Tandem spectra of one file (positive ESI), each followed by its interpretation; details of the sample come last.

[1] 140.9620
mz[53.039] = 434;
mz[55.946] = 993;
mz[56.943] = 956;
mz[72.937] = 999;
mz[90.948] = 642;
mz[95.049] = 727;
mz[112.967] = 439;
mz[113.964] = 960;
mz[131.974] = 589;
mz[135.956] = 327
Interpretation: Likely inorganic or metal-containing ion. The spectrum may be mixed. Elutes at 278 s. Collision energy 57.

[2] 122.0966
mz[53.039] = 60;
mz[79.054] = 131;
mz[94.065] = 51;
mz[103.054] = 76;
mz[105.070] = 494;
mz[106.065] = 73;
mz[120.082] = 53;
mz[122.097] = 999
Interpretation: Likely Phenethylamine, NCCc1ccccc1 (C8H11N, [M+H]+). The spectrum may be mixed. Elutes at 279 s. Collision energy 57.
Peak formulas, by exact mass: m/z 122.097 C8H12N+ (precursor) | m/z 106.065 C7H8N+ loss of CH4 | m/z 105.070 C8H9+ loss of NH3 | m/z 94.065 C6H8N+ loss of C2H4 | m/z 79.054 C6H7+ loss of C2H5N | m/z 53.039 C4H5+ loss of C4H7N
Possible structures for C8H11N [M+H]+ (probability): Phenethylamine, NCCc1ccccc1: 0.89 | something else: 0.11

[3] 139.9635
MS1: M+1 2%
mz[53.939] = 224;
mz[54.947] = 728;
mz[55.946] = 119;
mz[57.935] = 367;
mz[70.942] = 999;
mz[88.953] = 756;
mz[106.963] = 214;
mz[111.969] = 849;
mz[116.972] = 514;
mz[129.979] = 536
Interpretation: Likely inorganic or metal-containing ion. Elutes at 281 s. Collision energy 57.

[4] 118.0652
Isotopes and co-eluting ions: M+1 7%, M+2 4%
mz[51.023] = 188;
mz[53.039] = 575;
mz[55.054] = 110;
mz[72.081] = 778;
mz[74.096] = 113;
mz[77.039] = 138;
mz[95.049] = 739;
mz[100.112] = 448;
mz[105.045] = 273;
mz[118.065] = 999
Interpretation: Ion formula C8H8N+; adduct and structure open. Elutes at 283 s. Collision energy 57.

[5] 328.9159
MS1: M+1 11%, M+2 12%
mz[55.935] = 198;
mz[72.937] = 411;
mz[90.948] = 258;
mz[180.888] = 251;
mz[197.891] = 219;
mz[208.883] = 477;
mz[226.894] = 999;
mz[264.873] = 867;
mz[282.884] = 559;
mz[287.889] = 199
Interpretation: Likely inorganic or metal-containing ion. Elutes at 284 s. Collision energy 57.

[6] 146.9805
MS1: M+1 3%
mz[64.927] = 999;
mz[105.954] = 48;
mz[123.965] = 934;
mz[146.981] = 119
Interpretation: Likely inorganic or metal-containing ion. Elutes at 284 s. Collision energy 57.

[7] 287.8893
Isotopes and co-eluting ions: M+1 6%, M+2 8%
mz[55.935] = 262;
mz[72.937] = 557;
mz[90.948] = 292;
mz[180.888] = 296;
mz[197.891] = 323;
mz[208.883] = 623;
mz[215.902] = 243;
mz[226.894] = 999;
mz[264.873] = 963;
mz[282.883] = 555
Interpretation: Likely inorganic or metal-containing ion. Elutes at 285 s. Collision energy 57.

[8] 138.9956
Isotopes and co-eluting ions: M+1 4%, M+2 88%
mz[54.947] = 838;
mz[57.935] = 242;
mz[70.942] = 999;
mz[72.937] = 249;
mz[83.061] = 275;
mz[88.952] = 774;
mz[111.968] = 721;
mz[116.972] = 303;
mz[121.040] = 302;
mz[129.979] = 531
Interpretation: Likely inorganic or metal-containing ion. Elutes at 285 s. Collision energy 57.

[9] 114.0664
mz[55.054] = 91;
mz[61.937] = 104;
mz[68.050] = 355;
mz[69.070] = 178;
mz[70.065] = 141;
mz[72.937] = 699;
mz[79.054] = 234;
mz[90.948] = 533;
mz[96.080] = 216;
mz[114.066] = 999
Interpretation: Ion formula probably C4H8N3O+. The spectrum may be mixed. Elutes at 285 s. Collision energy 57.

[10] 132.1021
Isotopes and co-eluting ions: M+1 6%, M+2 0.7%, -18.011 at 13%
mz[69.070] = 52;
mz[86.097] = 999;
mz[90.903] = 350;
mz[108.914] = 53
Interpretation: [M+H]+ of C6H13NO2; a weak lead is Leucine, CC(C)CC(N)C(=O)O or something close to it. Elutes at 286 s. Collision energy 57.
Peak formulas, by exact mass: m/z 86.097 C5H12N+ loss of CH2O2 | m/z 69.070 C5H9+ loss of CH5NO2
Possible structures for C6H13NO2 [M+H]+ (probability): Leucine, CC(C)CC(N)C(=O)O: 0.56 | Isoleucine, CCC(C)C(N)C(=O)O: 0.10 | something else: 0.34

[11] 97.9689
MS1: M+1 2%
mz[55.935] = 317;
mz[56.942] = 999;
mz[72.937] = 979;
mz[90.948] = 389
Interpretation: Likely inorganic or metal-containing ion. Elutes at 288 s. Collision energy 57.

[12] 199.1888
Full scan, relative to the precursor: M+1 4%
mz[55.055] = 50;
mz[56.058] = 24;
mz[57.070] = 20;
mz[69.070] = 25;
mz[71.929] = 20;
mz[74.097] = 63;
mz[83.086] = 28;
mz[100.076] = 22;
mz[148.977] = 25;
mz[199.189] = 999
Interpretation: Fragments with one fitting formula: 74.097 C4H12N+. No confident formula. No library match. Elutes at 291 s. Collision energy 57.

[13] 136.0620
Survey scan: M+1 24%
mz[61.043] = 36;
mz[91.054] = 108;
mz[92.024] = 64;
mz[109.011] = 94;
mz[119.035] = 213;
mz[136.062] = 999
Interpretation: Precursor loses NH3 to 119.035. Fragments with one fitting formula: 119.035 C5H3N4+, 92.024 C4H2N3+, 91.054 C7H7+. Often a marker: 91.054 (benzyl or tropylium); isomers are possible. No confident formula. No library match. Elutes at 292 s. Collision energy 57.

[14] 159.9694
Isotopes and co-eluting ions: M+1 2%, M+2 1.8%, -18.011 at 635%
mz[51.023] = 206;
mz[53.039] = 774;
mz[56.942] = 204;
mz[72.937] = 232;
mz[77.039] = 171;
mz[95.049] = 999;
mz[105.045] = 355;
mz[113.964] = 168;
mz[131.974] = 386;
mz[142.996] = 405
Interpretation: Precursor loses CO to 131.974, CH2O2 to 113.964. No confident formula. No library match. Elutes at 299 s. Collision energy 57.

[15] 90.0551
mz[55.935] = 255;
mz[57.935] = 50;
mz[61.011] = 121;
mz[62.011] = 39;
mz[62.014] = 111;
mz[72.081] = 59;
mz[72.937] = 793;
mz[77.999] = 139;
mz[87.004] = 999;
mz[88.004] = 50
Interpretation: Ion formula C3H8NO2+; adduct and structure open. Much of the strong signal is not assigned to this ion. The spectrum may be mixed. Elutes at 304 s. Collision energy 57.

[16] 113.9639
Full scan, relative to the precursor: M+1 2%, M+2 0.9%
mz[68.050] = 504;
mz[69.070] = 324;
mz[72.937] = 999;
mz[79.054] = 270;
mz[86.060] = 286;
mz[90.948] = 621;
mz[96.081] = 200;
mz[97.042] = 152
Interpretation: Probably not a sample metabolite as such: iron adduct ion, FeC2H4NO+. Elutes at 304 s. Collision energy 57.

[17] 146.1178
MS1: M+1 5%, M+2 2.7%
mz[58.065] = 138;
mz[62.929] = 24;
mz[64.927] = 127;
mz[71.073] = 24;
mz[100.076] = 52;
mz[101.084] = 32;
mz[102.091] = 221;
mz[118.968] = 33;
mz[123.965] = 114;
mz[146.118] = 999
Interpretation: Tentatively 2-(4-methylmorpholin-4-ium-4-yl)ethanol, C[N+]1(CCO)CCOCC1 (C7H16NO2, [M]+). Elutes at 306 s. Collision energy 57.
Peak formulas, by exact mass: m/z 146.118 C7H16NO2+ (precursor) | m/z 102.091 C5H12NO+ loss of C2H4O | m/z 100.076 C5H10NO+ loss of C2H6O | m/z 58.065 C3H8N+ loss of C4H8O2
Possible structures for C7H16NO2 [M]+ (probability): 2-(4-methylmorpholin-4-ium-4-yl)ethanol, C[N+]1(CCO)CCOCC1: 0.68 | something else: 0.32

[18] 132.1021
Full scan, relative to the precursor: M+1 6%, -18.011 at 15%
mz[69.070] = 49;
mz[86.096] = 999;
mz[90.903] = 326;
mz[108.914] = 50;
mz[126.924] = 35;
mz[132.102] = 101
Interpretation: [M+H]+ of C6H13NO2; a weak lead is Leucine, CC(C)CC(N)C(=O)O or something close to it. Elutes at 309 s. Collision energy 57.
Peak formulas, by exact mass: m/z 132.102 C6H14NO2+ (precursor) | m/z 86.096 C5H12N+ loss of CH2O2 | m/z 69.070 C5H9+ loss of CH5NO2
Possible structures for C6H13NO2 [M+H]+ (probability): Leucine, CC(C)CC(N)C(=O)O: 0.55 | Isoleucine, CCC(C)C(N)C(=O)O: 0.10 | something else: 0.35

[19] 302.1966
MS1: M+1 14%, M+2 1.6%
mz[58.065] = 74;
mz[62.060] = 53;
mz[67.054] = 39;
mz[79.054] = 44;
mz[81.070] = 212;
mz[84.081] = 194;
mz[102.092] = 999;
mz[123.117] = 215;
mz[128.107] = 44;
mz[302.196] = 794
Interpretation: Tentatively CC1(C)CC(OC(=O)CCC(=O)O)CC(C)(C)N1CCO (C15H27NO5, [M+H]+). Elutes at 310 s. Collision energy 57.
Peak formulas, by exact mass: m/z 302.196 C15H28NO5+ (precursor) | m/z 128.107 C7H14NO+ | m/z 123.117 C9H15+ | m/z 102.092 C5H12NO+ | m/z 84.081 C5H10N+ | m/z 81.070 C6H9+ | m/z 79.054 C6H7+ | m/z 62.060 C2H8NO+ | m/z 58.065 C3H8N+
Possible structures for C15H27NO5 [M+H]+ (probability): CC1(C)CC(OC(=O)CCC(=O)O)CC(C)(C)N1CCO: 0.63 | CC1(C)CC(O)CC(C)(C)N1CCOC(=O)CCC(=O)O: 0.05 | CCON1C(C)(C)CC(OC(=O)CCC(=O)O)CC1(C)C: 0.04 | CC(O)N1C(C)(C)CC(OC(=O)CCC(=O)O)CC1(C)C: 0.03 | something else: 0.25

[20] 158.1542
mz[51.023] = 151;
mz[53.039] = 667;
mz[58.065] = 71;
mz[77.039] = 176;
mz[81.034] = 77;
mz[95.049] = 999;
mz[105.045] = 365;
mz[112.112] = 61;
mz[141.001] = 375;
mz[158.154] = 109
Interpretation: Ion formula probably C9H20NO+. The call may need more than this one scan. Much of the strong signal is not assigned to this ion. The spectrum may be mixed. Elutes at 315 s. Collision energy 57.

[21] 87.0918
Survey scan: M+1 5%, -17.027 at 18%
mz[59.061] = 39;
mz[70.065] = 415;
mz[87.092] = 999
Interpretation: Tentatively Piperazine, C1CNCCN1 (C4H10N2, [M+H]+). Elutes at 316 s. Collision energy 57.
Peak formulas, by exact mass: m/z 87.092 C4H11N2+ (precursor) | m/z 70.065 C4H8N+ loss of NH3 | m/z 59.061 C2H7N2+ loss of C2H4
Possible structures for C4H10N2 [M+H]+ (probability): Piperazine, C1CNCCN1: 0.69 | pyrrolidin-3-amine, NC1CCNC1: 0.04 | something else: 0.27

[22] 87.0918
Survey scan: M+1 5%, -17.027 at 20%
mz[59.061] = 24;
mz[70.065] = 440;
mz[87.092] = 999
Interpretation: Likely formula C4H10N2 ([M+H]+, ion C4H11N2+). Elutes at 320 s. Collision energy 57.
Peak formulas, by exact mass: m/z 87.092 C4H11N2+ (precursor) | m/z 70.065 C4H8N+ loss of NH3 | m/z 59.061 C2H7N2+ loss of C2H4

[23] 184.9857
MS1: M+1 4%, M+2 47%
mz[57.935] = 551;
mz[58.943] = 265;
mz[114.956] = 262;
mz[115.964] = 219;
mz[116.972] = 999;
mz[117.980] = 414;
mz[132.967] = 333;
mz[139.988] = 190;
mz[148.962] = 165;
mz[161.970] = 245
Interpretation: Likely inorganic or metal-containing ion. Elutes at 322 s. Collision energy 57.

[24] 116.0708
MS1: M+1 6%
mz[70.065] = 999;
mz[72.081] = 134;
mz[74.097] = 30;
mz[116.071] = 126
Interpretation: Likely formula C5H9NO2 ([M+H]+, ion C5H10NO2+). Elutes at 327 s. Collision energy 57.
Peak formulas, by exact mass: m/z 116.071 C5H10NO2+ (precursor) | m/z 72.081 C4H10N+ loss of CO2 | m/z 70.065 C4H8N+ loss of CH2O2
Possible structures for C5H9NO2 [M+H]+ (probability): Proline, O=C(O)C1CCCN1: 0.34 | something else: 0.66

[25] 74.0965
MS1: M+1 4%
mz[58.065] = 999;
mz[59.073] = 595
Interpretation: Ion formula C4H12N+; adduct and structure open. Class: Organonitrogen compounds. Elutes at 327 s. Collision energy 57.
Peak formulas, by exact mass: m/z 58.065 C3H8N+ loss of CH4
Possible structures (probability): Tetramethylammonium, C[N+](C)(C)C as [M]+: 0.30 | N,N-Dimethylethylamine, CCN(C)C as [M+H]+: 0.09 | something else: 0.61

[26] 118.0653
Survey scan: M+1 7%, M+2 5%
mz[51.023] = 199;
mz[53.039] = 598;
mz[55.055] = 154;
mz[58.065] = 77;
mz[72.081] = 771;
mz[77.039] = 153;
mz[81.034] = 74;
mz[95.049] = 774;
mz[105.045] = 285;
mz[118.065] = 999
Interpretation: Ion formula C8H8N+; adduct and structure open. Elutes at 328 s. Collision energy 57.

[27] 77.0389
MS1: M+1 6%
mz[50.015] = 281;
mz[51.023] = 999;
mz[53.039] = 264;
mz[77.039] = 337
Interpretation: Ion formula C6H5+; adduct and structure open. Possibly formed in the source. Elutes at 331 s. Collision energy 57.
Peak formulas, by exact mass: m/z 77.039 C6H5+ (precursor) | m/z 51.023 C4H3+ loss of C2H2 | m/z 50.015 C4H2+•

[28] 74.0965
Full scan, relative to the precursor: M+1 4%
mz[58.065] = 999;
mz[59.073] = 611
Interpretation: Ion formula C4H12N+; adduct and structure open. Elutes at 332 s. Collision energy 57.
Peak formulas, by exact mass: m/z 58.065 C3H8N+ loss of CH4
Possible structures (probability): Tetramethylammonium, C[N+](C)(C)C as [M]+: 0.30 | N,N-Dimethylethylamine, CCN(C)C as [M+H]+: 0.09 | something else: 0.61

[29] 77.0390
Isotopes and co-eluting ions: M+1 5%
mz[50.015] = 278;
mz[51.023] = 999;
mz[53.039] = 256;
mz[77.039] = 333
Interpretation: Ion formula probably C6H5+. Possibly formed in the source. Elutes at 336 s. Collision energy 57.
Peak formulas, by exact mass: m/z 77.039 C6H5+ (precursor) | m/z 51.023 C4H3+ loss of C2H2 | m/z 50.015 C4H2+•

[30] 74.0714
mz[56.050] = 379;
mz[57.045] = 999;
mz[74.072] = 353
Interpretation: Likely formula C2H7N3 ([M+H]+, ion C2H8N3+). The spectrum may be mixed. Elutes at 337 s. Collision energy 57.
Peak formulas, by exact mass: m/z 74.072 C2H8N3+ (precursor) | m/z 57.045 C2H5N2+ loss of NH3

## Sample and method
Organism listed for the study: Eggerthella lenta
Mass spectrometer: Thermo Q Exactive HF hybrid Orbitrap
Sample metadata: time: 56; material: Bacterial culture supernatant; chromatography: HILIC; ACQUITY UPLC BEH Amide (150 x 2.1mm,1.7um); strain: 2243; sample: HR_2243_TP4i_2
Title: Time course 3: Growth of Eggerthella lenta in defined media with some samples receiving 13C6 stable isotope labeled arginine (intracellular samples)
